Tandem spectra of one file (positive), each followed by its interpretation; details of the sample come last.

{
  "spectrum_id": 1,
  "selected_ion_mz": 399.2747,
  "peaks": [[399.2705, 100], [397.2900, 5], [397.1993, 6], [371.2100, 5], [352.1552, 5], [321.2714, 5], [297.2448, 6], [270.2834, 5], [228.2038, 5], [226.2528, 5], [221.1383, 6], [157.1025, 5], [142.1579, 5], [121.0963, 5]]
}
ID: Ion formula probably C20H40NaO6+. Another ion of the same compound would help confirm this. Retention time: 6.3 min.

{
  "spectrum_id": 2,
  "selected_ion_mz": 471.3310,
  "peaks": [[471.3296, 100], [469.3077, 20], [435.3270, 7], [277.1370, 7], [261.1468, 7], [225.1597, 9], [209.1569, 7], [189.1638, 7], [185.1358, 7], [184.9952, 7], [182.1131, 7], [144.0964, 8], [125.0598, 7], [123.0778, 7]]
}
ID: Ion formula probably C24H48NaO7+. Another ion of the same compound would help confirm this. Retention time: 7.0 min.

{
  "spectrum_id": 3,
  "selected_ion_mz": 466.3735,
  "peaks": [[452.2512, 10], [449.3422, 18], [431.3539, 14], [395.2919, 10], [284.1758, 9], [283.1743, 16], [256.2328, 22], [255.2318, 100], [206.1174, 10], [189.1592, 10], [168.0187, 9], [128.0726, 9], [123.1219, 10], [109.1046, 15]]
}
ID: [M+NH4]+ of C24H48O7; a weak lead is CCCCCCCCCCCCCC(=O)OCCOCCOCCOCCOCCO or something close to it. This scan alone may not settle the call. Retention time: 7.0 min.
Structure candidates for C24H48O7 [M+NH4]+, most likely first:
- CCCCCCCCCCCCCC(=O)OCCOCCOCCOCCOCCO 56%
- other 44%
Fragment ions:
- 449.3422 C24H49O7+ (loss of NH3)
- 283.1743 C12H27O7+
- 255.2318 C16H31O2+
- 206.1174 C12H16NO2+

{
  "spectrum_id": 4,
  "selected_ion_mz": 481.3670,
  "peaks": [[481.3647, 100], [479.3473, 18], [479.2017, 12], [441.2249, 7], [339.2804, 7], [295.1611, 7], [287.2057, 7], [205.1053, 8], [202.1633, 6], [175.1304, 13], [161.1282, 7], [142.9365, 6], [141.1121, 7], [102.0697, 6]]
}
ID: Ion formula probably C32H49O3+. Another ion of the same compound would help confirm this. Retention time: 7.7 min.

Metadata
Species: Homo sapiens
Acquired on: maXis
Material: skin swab
Title: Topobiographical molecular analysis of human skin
